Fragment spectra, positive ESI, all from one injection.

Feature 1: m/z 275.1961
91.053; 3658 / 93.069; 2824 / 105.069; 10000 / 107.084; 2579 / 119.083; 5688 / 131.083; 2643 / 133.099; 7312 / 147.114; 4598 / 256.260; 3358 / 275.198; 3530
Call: No confident match or formula. Observed at 324 s.

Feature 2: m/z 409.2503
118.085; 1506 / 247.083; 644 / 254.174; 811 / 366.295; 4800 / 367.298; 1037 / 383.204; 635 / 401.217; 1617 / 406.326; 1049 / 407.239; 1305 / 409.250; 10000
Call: Not annotated. Observed at 328 s.

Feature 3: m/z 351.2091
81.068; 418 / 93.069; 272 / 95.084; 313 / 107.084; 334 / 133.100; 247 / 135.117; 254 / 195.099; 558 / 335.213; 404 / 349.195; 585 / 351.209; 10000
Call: By mass alone: 135.117 C10H15+. Observed at 335 s.

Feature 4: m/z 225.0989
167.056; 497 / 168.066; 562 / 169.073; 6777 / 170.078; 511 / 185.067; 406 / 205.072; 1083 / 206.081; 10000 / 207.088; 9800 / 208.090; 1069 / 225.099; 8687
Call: Mass differences fit H2O to 207.088. Ranked ion formulas (unconfirmed): C9H13N4O3+, score 0.89. Top candidate: [M+H]+ of C9H12N4O3. Under C9H13N4O3+: fragment formulas: 207.088 C9H11N4O2+, 185.067 C6H9N4O3+, 168.066 C8H10NO3+, 167.056 C6H7N4O2+. Observed at 336 s.

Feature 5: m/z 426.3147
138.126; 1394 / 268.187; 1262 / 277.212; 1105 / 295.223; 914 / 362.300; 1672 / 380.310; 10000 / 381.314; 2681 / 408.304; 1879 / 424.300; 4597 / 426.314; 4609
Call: Mass differences fit H2O to 408.304, CH2O2 to 380.310, CH2O2 + H2O to 362.300. Observed at 329 s.

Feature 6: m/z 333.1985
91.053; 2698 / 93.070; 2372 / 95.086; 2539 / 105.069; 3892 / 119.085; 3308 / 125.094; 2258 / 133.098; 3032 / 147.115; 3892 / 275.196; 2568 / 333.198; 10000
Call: By mass alone: 95.086 C7H11+, 93.070 C7H9+. Observed at 326 s.

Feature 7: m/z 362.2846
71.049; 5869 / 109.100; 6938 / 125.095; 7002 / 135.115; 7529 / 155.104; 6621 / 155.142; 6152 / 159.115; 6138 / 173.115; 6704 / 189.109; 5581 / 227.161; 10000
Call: No annotation. Observed at 325 s.

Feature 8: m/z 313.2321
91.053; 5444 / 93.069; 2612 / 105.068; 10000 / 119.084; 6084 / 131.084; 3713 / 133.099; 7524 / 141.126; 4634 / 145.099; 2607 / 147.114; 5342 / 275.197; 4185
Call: Unassigned. Observed at 323 s.

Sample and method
Source given for the study: food metagenome
Instrument: maXis
Preparation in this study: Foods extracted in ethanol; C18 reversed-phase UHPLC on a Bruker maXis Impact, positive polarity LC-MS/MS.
Run details: extract: ethanol; dose: 1x dilution; material: food; method: C18 RP-UHPLC, positive mode, maXis Impact
Dataset: FOOD Project - Plate 1
